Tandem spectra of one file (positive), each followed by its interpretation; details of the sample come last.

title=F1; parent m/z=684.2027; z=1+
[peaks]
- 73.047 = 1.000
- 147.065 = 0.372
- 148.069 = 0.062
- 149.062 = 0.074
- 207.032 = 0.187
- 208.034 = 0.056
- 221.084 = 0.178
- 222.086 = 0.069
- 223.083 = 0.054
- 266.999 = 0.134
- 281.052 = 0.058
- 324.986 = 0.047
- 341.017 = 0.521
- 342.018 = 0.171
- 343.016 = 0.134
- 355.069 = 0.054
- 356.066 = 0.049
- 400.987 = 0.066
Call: Likely siloxane background ion. RT 12.7 min.

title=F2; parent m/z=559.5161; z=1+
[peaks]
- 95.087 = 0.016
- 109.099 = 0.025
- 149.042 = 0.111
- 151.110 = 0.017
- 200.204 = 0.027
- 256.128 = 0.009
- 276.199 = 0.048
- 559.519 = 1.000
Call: Ion formula probably C34H68N2NaO2+. Another ion of the same compound would help confirm this. RT 12.7 min.

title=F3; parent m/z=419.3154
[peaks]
- 85.101 = 1.000 [C6H13+]
- 87.042 = 0.250
- 89.059 = 0.598
- 89.085 = 0.026
- 419.311 = 0.187 [C26H43O4+ precursor]
Call: Ion formula probably C26H43O4+. RT 12.7 min.
Candidates for C26H42O4 [M+H]+, with the chance of each: 0.26 Diisononyl phthalate, CC(C)CCCCCCOC(=O)c1ccccc1C(=O)OCCCCCCC(C)C; 0.74 not listed

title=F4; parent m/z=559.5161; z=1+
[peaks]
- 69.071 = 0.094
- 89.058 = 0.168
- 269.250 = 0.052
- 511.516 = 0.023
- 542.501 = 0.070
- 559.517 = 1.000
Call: Ion formula probably C34H68N2NaO2+. Another ion of the same compound would help confirm this. RT 12.7 min.

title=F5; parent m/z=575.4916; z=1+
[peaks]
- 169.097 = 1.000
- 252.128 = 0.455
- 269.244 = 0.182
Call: Ion formula probably C34H68KN2O2+. Another ion of the same compound would help confirm this. RT 12.7 min.

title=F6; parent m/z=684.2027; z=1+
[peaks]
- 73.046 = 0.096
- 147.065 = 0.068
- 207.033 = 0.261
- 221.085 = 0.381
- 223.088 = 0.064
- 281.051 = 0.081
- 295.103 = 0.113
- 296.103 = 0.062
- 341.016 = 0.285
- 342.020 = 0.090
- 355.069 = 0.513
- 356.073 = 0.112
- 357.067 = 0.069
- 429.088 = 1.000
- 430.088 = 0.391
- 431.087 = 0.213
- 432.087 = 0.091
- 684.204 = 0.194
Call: Likely siloxane background ion. RT 12.7 min.

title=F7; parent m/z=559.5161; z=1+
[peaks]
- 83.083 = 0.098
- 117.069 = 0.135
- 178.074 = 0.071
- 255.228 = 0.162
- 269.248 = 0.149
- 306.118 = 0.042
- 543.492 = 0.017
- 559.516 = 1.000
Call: Composition C34H68N2NaO2+; not identified further. Another ion of the same compound would help confirm this. RT 12.7 min.

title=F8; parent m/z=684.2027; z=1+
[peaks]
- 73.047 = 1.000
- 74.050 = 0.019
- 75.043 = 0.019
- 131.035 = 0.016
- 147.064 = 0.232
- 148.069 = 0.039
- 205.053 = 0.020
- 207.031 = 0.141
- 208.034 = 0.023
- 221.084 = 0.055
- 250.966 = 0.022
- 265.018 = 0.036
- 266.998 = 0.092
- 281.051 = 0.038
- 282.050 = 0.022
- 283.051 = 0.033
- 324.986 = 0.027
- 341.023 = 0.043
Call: Likely siloxane background ion. RT 12.8 min.

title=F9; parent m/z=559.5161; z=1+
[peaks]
- 69.070 = 0.081 [C5H9+]
- 71.085 = 0.115 [C5H11+]
- 93.068 = 0.071
- 95.087 = 0.078
- 145.101 = 0.008 [C11H13+]
- 227.197 = 0.043
- 240.189 = 0.030
- 255.233 = 0.052 [C16H31O2+]
- 559.515 = 1.000 [C34H68N2NaO2+ precursor]
Call: Ion formula probably C34H68N2NaO2+. Another ion of the same compound would help confirm this. RT 12.8 min.

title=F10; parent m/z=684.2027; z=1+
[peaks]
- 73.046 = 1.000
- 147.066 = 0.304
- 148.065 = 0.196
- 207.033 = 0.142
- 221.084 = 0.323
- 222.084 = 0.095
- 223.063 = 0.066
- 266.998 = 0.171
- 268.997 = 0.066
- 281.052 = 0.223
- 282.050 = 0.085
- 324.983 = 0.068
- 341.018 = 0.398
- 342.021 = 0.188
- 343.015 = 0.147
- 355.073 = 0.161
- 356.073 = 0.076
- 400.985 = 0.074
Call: Unknown. RT 12.8 min.

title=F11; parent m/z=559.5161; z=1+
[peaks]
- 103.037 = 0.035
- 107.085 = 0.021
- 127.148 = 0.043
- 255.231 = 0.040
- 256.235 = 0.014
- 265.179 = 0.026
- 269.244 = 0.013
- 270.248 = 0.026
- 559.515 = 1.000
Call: Ion formula probably C34H68N2NaO2+. Another ion of the same compound would help confirm this. RT 12.8 min.

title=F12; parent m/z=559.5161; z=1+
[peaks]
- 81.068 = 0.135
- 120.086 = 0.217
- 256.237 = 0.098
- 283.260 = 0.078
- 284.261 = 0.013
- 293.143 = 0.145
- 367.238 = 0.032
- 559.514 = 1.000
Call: Composition C34H68N2NaO2+; not identified further. Another ion of the same compound would help confirm this. RT 12.8 min.

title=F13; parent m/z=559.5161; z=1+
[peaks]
- 55.018 = 0.284 [C3H3O+]
- 71.084 = 0.093
- 86.105 = 0.412
- 95.086 = 0.152 [C7H11+]
- 269.246 = 0.424 [C17H33O2+]
- 388.898 = 0.074
- 559.514 = 1.000 [C34H68N2NaO2+ precursor]
Call: Ion formula probably C34H68N2NaO2+. Another ion of the same compound would help confirm this. RT 12.8 min.

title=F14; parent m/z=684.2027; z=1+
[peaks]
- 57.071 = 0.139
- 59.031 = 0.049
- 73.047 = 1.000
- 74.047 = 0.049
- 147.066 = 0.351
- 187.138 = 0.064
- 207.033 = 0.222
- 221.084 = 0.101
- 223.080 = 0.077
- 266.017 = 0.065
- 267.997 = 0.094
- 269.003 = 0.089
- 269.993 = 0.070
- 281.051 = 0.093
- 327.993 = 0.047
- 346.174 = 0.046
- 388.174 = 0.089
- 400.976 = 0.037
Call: Likely siloxane background ion. RT 12.8 min.

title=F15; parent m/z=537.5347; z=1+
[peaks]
- 59.049 = 0.136 [C3H7O+]
- 71.085 = 0.210 [C5H11+]
- 123.081 = 0.072 [C8H11O+]
- 147.118 = 0.102 [C11H15+]
- 157.102 = 0.074
- 187.071 = 0.086
- 256.251 = 0.037
- 281.292 = 0.511
- 282.281 = 0.844 [C18H36NO+]
- 283.279 = 0.039
- 299.030 = 0.097
- 299.304 = 1.000 [C18H39N2O+]
- 300.308 = 0.361
- 327.197 = 0.201
- 328.339 = 0.031
- 521.410 = 0.071
- 537.534 = 0.237 [C34H69N2O2+ precursor]
Call: Tentatively N-[2-(hexadecanoylamino)ethyl]hexadecanamide, CCCCCCCCCCCCCCCC(=O)NCCNC(=O)CCCCCCCCCCCCCCC or a related isomer (C34H68N2O2, [M+H]+). Class: Fatty Acyls. RT 12.8 min.
Candidates for C34H68N2O2 [M+H]+, with the chance of each: 0.65 N-[2-(hexadecanoylamino)ethyl]hexadecanamide, CCCCCCCCCCCCCCCC(=O)NCCNC(=O)CCCCCCCCCCCCCCC; 0.35 not listed

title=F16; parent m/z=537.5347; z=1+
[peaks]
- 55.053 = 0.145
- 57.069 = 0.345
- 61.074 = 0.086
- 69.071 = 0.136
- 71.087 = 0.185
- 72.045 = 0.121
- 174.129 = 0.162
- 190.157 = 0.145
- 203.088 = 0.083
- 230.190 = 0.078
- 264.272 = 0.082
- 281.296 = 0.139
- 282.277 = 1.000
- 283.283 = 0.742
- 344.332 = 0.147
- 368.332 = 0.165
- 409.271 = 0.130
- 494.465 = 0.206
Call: Ion formula probably C34H69N2O2+. This scan alone may not settle the call. RT 12.8 min.

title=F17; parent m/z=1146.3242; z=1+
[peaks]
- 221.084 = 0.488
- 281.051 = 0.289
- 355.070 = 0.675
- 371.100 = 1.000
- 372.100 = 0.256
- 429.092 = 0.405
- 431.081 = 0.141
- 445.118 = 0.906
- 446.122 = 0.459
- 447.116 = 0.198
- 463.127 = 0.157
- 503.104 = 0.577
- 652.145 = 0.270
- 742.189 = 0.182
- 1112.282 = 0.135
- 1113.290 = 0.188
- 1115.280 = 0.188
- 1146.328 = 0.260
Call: Losses from the precursor: CH5N to 1115.280. RT 12.8 min.

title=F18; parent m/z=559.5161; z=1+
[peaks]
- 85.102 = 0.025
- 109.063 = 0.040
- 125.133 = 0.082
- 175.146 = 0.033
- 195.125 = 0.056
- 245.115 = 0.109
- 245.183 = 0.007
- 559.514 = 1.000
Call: Composition C34H68N2NaO2+; not identified further. Another ion of the same compound would help confirm this. RT 12.8 min.

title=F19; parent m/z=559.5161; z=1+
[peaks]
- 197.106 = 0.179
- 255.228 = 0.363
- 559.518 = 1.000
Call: Composition C34H68N2NaO2+; not identified further. Another ion of the same compound would help confirm this. RT 12.8 min.

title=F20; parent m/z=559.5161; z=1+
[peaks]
- 57.070 = 1.000 [C4H9+]
- 60.044 = 0.264 [C2H6NO+]
- 79.054 = 0.458 [C6H7+]
- 96.088 = 0.236
- 283.260 = 0.122
- 297.152 = 0.077
- 308.235 = 0.135
- 321.327 = 0.077 [C21H41N2+]
- 393.199 = 0.030
- 519.478 = 0.038
Call: Ion formula probably C34H68N2NaO2+. Another ion of the same compound would help confirm this. RT 12.8 min.

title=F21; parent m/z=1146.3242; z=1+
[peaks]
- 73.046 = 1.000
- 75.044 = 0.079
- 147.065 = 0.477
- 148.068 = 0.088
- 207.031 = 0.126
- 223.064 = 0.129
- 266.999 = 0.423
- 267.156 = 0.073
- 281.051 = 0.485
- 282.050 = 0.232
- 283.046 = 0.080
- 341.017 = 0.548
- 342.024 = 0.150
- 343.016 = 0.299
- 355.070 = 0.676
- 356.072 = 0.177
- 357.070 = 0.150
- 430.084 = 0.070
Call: Fragments with one fitting formula: 75.044 C3H7O2+. RT 12.8 min.

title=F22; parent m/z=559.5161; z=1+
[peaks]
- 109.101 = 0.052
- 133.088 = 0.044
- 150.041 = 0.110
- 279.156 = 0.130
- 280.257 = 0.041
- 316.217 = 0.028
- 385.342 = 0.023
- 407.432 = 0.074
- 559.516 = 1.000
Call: Composition C34H68N2NaO2+; not identified further. Another ion of the same compound would help confirm this. RT 12.8 min.

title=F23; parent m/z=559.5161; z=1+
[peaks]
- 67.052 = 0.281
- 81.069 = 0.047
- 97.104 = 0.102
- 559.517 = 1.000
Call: Tentatively N-[2-(hexadecanoylamino)ethyl]hexadecanamide, CCCCCCCCCCCCCCCC(=O)NCCNC(=O)CCCCCCCCCCCCCCC or a related isomer (C34H68N2O2, [M+Na]+). Another ion of the same compound would help confirm this. RT 12.9 min.

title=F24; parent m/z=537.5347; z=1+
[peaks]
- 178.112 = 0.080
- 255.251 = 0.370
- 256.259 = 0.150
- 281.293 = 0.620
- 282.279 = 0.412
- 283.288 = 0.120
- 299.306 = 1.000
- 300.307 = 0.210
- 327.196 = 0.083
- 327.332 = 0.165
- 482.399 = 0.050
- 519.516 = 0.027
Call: Composition C34H69N2O2+; not identified further. This scan alone may not settle the call. RT 12.9 min.

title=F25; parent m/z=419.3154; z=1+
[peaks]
- 71.085 = 1.000 [C5H11+]
- 85.099 = 0.884
- 89.063 = 0.251
- 149.024 = 0.735 [C8H5O3+]
- 150.028 = 0.548
Call: Ion C26H43O4+, likely [M+H]+ of C26H42O4; structure open. Class: Benzene and substituted derivatives. RT 12.9 min.
Candidates for C26H42O4 [M+H]+, with the chance of each: 0.30 Maxacalcitol, C=C1C(=CC=C2CCCC3(C)C2CCC3C(C)OCCC(C)(C)O)CC(O)CC1O; 0.12 Diisononyl phthalate, CC(C)CCCCCCOC(=O)c1ccccc1C(=O)OCCCCCCC(C)C; 0.58 not listed

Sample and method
Species: Tunicata
MS platform: 6545 Q-TOF LC/MS
Preparation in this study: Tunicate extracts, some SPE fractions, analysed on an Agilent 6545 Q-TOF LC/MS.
Material: tunicate
Method: Agilent 6545 Q-TOF LC/MS
Title: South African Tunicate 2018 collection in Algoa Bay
